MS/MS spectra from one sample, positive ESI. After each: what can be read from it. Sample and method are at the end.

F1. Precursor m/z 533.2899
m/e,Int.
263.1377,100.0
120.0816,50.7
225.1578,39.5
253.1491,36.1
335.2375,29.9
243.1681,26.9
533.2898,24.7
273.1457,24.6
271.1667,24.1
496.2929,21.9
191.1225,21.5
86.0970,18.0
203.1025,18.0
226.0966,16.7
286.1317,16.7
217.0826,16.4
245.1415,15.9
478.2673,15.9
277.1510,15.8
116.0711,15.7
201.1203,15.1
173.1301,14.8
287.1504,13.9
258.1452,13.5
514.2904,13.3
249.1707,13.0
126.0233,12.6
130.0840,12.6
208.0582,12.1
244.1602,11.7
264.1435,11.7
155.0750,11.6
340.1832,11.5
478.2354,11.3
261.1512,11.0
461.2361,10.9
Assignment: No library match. Formula: undetermined. Small ions: 116.0711 C5H10NO2+, 86.0970 C5H12N+. Often a marker: 86.0970 (leucine or isoleucine immonium); isomers are possible. RT = 3.9 min

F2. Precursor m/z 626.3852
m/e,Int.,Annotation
212.1013,100.0,C9H14N3O3+
623.0360,76.1,
297.1948,70.9,C19H25N2O+
325.1880,60.4,
341.2152,38.1,
438.2696,35.1,C21H36N5O5+ loss of C8H16N2O3
624.0198,33.8,
326.1854,29.7,C19H24N3O2+
626.3892,21.4,precursor
410.2786,20.7,
143.1192,18.8,
120.0799,17.7,
298.1979,15.9,
155.0813,14.9,C7H11N2O2+
213.1078,14.0,
215.1332,13.1,
199.1805,12.8,C11H23N2O+
263.1302,12.8,
273.1202,12.3,
229.1486,12.0,
551.3653,11.9,
171.1091,11.7,
207.0554,11.3,C13H7N2O+
228.1366,10.9,C15H18NO+
261.1266,10.8,C19H17O+
231.1047,10.1,
183.1491,10.0,C10H19N2O+
185.0939,10.0,C11H11N3+•
86.0971,9.8,C5H12N+
233.1222,9.5,
375.1739,9.4,C16H27N2O8+
213.0808,9.1,
244.1610,8.9,
376.1657,8.9,
245.1657,8.0,C15H21N2O+
487.2509,7.9,C20H35N6O8+ loss of C9H17N
Assignment: [M+H]+ of C29H51N7O8; a weak lead is CCC(C)C(NC(=O)CNC(=O)C(CC(C)C)NC(=O)C1CCCN1)C(=O)NC(C(=O)NCC(=O)NCC(=O)O)C(C)CC or something close to it. Likely class: Polypeptides. RT = 3.9 min

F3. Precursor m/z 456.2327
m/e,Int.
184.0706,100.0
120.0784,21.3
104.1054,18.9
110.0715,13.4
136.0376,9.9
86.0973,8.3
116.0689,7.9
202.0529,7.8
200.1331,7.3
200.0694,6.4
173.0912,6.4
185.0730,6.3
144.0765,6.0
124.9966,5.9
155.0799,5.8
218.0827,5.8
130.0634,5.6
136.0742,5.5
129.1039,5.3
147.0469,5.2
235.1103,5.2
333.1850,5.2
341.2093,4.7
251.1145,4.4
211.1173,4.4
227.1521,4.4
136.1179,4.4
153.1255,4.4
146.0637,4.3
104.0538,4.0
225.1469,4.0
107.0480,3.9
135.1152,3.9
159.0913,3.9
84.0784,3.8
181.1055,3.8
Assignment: Ion formula probably C19H39NO9P+. A better scan would help confirm this. RT = 4.0 min

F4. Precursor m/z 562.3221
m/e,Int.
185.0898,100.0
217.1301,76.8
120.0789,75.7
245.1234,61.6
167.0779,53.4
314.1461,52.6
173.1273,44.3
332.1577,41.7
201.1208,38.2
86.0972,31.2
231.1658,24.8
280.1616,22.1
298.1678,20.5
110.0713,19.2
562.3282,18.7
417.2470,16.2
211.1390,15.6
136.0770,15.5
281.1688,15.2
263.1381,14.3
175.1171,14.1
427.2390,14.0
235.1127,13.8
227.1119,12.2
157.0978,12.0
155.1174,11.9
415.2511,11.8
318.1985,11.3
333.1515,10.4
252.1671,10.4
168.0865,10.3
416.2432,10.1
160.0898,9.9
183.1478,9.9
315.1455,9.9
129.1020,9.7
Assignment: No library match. Formula: undetermined. Small ions: 86.0972 C5H12N+. Often a marker: 86.0972 (leucine or isoleucine immonium); isomers are possible. RT = 4.0 min

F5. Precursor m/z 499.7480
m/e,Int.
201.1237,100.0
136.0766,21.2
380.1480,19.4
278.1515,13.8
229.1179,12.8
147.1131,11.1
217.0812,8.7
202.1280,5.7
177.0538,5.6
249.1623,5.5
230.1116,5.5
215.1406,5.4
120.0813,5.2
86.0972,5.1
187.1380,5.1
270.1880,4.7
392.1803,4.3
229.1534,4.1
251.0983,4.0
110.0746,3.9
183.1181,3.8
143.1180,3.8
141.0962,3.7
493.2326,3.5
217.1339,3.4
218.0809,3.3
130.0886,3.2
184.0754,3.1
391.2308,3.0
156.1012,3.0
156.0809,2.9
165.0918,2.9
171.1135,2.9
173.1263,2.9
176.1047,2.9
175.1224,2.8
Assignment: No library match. Formula: undetermined. Small ions: 86.0972 C5H12N+. RT = 4.0 min

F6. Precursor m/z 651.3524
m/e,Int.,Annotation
597.3275,100.0,C32H45N4O7+ loss of 3 H2O
482.2635,72.8,
500.2722,67.4,C27H38N3O6+ loss of C5H13NO4
369.1783,59.0,
567.3170,57.0,
651.3595,54.2,precursor
229.1528,51.7,C11H21N2O3+
387.1907,48.5,C21H27N2O5+
452.2528,48.4,
633.3469,37.1,C32H49N4O9+ loss of H2O
405.2010,35.6,C21H29N2O6+
518.2842,35.3,C27H40N3O7+ loss of C5H11NO3
598.3319,35.1,
339.1700,27.7,C20H23N2O3+
341.1824,24.9,
536.2953,24.6,C27H42N3O8+ loss of C5H9NO2
568.3202,23.5,
483.2663,21.9,
615.3379,20.2,C32H47N4O8+ loss of 2 H2O
359.1939,19.8,
261.1581,19.2,C15H21N2O2+
374.2417,18.8,C21H32N3O3+
501.2788,17.6,C24H41N2O9+ loss of C8H10N2O
464.2526,15.5,
351.1703,15.0,C21H23N2O3+
423.2094,14.4,
377.2065,13.3,C20H29N2O5+
388.1912,13.0,
489.3026,12.7,
453.2554,12.5,
370.1816,12.1,
634.3448,12.0,
579.3163,11.5,
519.2880,11.3,
537.2971,10.8,
395.2207,10.5,C25H31O4+
Assignment: C32H51N4O10+; most likely C32H50N4O10 as [M+H]+. No structure assigned. A better scan would help confirm this. RT = 4.0 min.
Chance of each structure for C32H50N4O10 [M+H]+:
CC(C)CC(NC(=O)C(Cc1ccccc1)NCC(=O)C(O)C(O)C(O)CO)C(=O)NC(CC(C)C)C(=O)N1CCCC1C(=O)O (in silico) (13%)
something else (87%)

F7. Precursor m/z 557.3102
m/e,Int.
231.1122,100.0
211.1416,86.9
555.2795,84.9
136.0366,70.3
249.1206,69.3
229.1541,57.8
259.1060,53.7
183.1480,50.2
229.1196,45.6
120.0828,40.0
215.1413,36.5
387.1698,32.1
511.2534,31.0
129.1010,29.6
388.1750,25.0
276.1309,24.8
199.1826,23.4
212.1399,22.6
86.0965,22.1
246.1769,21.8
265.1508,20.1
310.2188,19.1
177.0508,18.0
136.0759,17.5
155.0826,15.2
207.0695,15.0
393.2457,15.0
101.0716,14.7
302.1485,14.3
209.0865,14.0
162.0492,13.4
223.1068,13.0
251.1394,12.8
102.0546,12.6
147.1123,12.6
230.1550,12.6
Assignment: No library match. Formula: undetermined. Small ions: 136.0759 C8H10NO+, 102.0546 C4H8NO2+, 101.0716 C4H9N2O+, 86.0965 C5H12N+. Often a marker: 136.0759 (tyrosine immonium), 86.0965 (leucine or isoleucine immonium); isomers are possible. RT = 4.1 min

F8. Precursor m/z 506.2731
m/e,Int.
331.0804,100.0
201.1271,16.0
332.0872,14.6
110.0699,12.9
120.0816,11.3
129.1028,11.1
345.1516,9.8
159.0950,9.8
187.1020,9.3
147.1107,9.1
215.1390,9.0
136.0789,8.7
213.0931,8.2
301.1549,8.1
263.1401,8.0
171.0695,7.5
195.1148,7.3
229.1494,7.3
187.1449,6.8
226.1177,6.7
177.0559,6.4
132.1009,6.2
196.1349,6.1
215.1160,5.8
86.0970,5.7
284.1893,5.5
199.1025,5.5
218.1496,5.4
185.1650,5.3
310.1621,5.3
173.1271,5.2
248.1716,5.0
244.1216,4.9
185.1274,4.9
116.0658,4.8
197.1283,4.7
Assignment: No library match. Formula: undetermined. Small ions: 129.1028 C6H13N2O+, 86.0970 C5H12N+. RT = 4.1 min

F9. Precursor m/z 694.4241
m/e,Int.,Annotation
694.4240,100.0,precursor
563.3331,22.8,
215.1395,20.4,C10H19N2O3+
251.1556,20.1,
492.2963,14.6,
263.1314,14.2,
361.1964,13.2,
177.0528,11.8,
379.2088,10.2,
444.2877,10.1,
159.0833,9.8,
136.0749,9.8,C8H10NO+
461.2267,9.7,
249.1232,9.6,C13H17N2O3+
203.1075,9.0,C13H15O2+
216.0998,8.7,
535.3335,8.5,
298.1401,8.4,
478.2665,8.0,C23H36N5O6+
86.0956,7.6,C5H12N+
201.1258,7.3,C14H17O+
201.0846,7.2,
278.1212,7.2,
242.1490,7.1,C11H20N3O3+
557.3549,7.0,
691.4084,7.0,
318.1357,7.0,
189.1215,6.8,
173.1299,6.7,
116.0740,6.6,
334.0952,6.5,C22H12N3O+
675.3358,6.4,
203.1404,6.3,C12H17N3+•
185.1541,6.1,C11H21O2+
691.3464,6.1,
169.0939,6.0,
Assignment: Ion formula probably C32H56N9O8+. A better scan would help confirm this. RT = 4.1 min

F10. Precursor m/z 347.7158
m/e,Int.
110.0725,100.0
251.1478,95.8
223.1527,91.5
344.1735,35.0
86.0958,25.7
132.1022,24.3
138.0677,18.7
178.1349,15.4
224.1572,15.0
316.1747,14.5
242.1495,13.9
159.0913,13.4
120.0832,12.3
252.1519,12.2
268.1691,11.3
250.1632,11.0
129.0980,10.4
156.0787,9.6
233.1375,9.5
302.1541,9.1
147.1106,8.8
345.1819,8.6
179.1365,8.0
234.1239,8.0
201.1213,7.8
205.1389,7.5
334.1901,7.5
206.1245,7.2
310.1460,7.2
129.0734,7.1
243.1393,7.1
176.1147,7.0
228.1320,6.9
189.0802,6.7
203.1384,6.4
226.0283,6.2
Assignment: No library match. Formula: undetermined. Small ions: 132.1022 C6H14NO2+, 86.0958 C5H12N+. Often a marker: 86.0958 (leucine or isoleucine immonium); isomers are possible. RT = 4.1 min

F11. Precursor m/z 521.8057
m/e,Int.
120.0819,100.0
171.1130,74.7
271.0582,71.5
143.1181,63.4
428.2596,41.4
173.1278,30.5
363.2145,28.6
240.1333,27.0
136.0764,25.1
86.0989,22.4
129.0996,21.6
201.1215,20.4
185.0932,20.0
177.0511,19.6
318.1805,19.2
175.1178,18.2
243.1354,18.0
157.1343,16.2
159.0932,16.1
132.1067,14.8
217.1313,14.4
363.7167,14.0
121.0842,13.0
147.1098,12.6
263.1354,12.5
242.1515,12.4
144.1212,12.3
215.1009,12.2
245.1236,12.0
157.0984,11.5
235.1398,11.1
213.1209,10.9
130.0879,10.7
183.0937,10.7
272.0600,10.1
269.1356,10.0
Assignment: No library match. Formula: undetermined. Small ions: 157.1343 C8H17N2O+, 143.1181 C7H15N2O+, 136.0764 C8H10NO+. Often a marker: 136.0764 (tyrosine immonium); isomers are possible. RT = 4.1 min

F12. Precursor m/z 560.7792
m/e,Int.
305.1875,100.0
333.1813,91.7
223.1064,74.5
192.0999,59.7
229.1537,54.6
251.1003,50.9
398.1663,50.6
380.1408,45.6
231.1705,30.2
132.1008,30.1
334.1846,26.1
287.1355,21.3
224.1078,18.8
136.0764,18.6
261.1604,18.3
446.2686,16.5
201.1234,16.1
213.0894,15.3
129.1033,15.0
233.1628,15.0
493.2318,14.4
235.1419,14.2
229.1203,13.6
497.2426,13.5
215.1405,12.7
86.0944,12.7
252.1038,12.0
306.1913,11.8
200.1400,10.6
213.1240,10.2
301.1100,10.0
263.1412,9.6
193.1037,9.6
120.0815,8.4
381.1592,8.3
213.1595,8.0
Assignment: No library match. Formula: undetermined. Small ions: 136.0764 C8H10NO+. Often a marker: 136.0764 (tyrosine immonium); isomers are possible. RT = 4.1 min

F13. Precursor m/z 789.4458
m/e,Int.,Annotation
472.2823,100.0,
615.3535,38.7,
298.1801,37.8,
397.2486,37.8,
473.2972,29.2,
280.1656,27.6,C14H22N3O3+
597.3537,27.2,
789.4520,23.2,precursor
619.3624,22.4,C27H51N6O10+ loss of C11H10N2
714.4385,21.7,
120.0868,19.2,
213.1710,18.6,C10H21N4O+
171.1208,18.0,
171.0838,17.9,
185.0958,16.7,C13H13O+
318.1742,16.0,
177.0543,15.9,C10H9O3+
587.3665,14.5,
319.1797,12.4,C21H23N2O+
369.2486,12.3,
438.2307,12.3,
415.2455,11.8,
334.1713,11.4,C12H24N5O6+
616.3849,10.7,
215.0966,10.7,
332.1674,10.7,
265.1382,10.6,
387.2102,10.6,
427.2345,10.2,
445.2408,10.2,
544.2793,10.1,
417.2501,10.0,
86.0922,10.0,
136.0719,9.9,C3H10N3O3+
104.0553,9.8,
187.0750,9.7,C12H11O2+
Assignment: C38H61N8O10+; most likely C38H60N8O10 as [M+H]+. No structure assigned. A better scan would help confirm this. RT = 4.1 min

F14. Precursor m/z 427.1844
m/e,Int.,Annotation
177.0537,100.0,C10H9O3+
145.0287,50.5,C9H5O2+
163.0392,32.5,C9H7O3+
110.0700,23.3,
120.0814,20.1,
136.0749,13.4,C8H10NO+
235.0779,11.6,
201.1216,11.3,C9H17N2O3+
149.0608,10.1,
183.1527,9.7,
86.0977,9.6,
140.0880,9.0,
195.0803,9.0,C14H11O+
226.1168,8.6,
311.1827,8.4,
142.0626,8.3,
186.1163,8.2,
265.1611,7.8,
112.0894,7.7,
117.0346,7.6,
130.0926,7.6,
215.1368,7.6,C10H19N2O3+
199.1095,7.5,
84.0802,7.2,C5H10N+
199.1801,6.8,
147.1100,6.7,
121.0855,6.6,
234.1286,6.5,C17H16N+ loss of C6H11NO6
116.0768,6.4,
209.0968,6.4,C15H13O+
212.1016,6.4,
178.1338,6.4,
266.1505,6.4,
252.1014,6.3,C16H14NO2+ loss of C7H13NO4
187.0905,6.2,
228.1363,6.2,C15H18NO+ loss of C8H9NO5
Assignment: C23H27N2O6+; most likely C23H26N2O6 as [M+H]+. No structure assigned. RT = 4.1 min

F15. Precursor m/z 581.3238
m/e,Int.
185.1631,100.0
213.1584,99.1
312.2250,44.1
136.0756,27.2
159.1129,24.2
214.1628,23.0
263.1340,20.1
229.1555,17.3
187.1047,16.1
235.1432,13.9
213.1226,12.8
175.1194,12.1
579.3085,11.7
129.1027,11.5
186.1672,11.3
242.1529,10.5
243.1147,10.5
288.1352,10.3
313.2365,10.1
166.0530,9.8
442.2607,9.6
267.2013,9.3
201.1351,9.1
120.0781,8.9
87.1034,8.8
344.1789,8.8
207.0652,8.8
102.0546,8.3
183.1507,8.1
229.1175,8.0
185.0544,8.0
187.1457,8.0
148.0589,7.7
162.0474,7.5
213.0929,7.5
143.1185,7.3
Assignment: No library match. Formula: undetermined. Small ions: 143.1185 C7H15N2O+, 129.1027 C6H13N2O+, 102.0546 C4H8NO2+. RT = 4.1 min

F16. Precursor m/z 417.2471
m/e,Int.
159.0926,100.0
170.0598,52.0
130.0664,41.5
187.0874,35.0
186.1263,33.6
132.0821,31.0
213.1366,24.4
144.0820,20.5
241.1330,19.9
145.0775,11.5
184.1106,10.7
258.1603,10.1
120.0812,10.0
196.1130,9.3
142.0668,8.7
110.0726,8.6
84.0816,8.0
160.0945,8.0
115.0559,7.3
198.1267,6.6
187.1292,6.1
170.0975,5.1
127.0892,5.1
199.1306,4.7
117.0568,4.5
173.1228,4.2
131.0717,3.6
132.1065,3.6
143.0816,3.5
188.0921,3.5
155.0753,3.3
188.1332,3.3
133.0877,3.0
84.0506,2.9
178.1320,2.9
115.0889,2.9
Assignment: Composition C22H33N4O4+; not identified further. RT = 4.2 min

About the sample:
Species: Mus musculus
Instrument: maXis
Study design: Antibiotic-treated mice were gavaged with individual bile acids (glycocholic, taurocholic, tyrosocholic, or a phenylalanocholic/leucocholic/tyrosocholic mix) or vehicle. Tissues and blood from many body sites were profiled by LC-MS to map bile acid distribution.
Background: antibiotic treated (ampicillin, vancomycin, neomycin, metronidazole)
Extract: methanol-water (7:3)
Method: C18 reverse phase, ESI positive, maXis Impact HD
Material: caecum
Health: healthy
Treatment: gavage of Tyrosocholic acid
Project: Antibiotic Mice All Tissue
Keywords: Antibiotics, Bile Acids, Mice tissue
